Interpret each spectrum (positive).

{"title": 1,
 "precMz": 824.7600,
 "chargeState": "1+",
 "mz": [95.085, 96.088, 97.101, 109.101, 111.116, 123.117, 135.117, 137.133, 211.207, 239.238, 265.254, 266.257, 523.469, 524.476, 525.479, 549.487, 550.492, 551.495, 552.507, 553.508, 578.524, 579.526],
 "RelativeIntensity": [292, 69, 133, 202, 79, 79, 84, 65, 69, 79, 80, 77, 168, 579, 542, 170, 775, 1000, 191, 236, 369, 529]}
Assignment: Tentative composition C51H100NO6+. The selected precursor is its M+2 isotope peak. Retention time: 27.7 min.

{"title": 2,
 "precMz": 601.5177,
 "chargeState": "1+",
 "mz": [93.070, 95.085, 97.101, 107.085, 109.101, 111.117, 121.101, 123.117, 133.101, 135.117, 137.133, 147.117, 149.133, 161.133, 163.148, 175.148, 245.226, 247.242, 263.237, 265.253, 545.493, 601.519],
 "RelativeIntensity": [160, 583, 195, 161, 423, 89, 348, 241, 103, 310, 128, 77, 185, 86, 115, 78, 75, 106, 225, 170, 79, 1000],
 "ann": ["C7H9+", "C7H11+", "C7H13+", "C8H11+", "C8H13+", "C8H15+", "C9H13+", "C9H15+", "C10H13+", "C10H15+", "C10H17+", "C11H15+", "C11H17+", "C12H17+", "C12H19+", "C13H19+", "C18H29+", "C18H31+", "C18H31O+", "C18H33O+", "C36H65O3+ loss of C3H4O", "C39H69O4+ precursor"]}
Assignment: Ion C39H69O4+, likely [M+H-H2O]+ of C39H70O5; structure open. Retention time: 27.8 min.

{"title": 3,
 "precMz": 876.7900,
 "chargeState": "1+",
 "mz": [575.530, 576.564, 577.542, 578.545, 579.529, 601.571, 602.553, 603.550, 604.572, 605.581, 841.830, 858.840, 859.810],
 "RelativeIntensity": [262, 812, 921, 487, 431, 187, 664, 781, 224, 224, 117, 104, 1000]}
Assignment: Tentative composition C55H104NO6+. The selected precursor is its M+2 isotope peak. Retention time: 27.7 min.

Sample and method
Acquired on: LTQ Velos ETD
Run type: pooled QC
Method: LC-MS/MS lipidomics, positive mode
Project: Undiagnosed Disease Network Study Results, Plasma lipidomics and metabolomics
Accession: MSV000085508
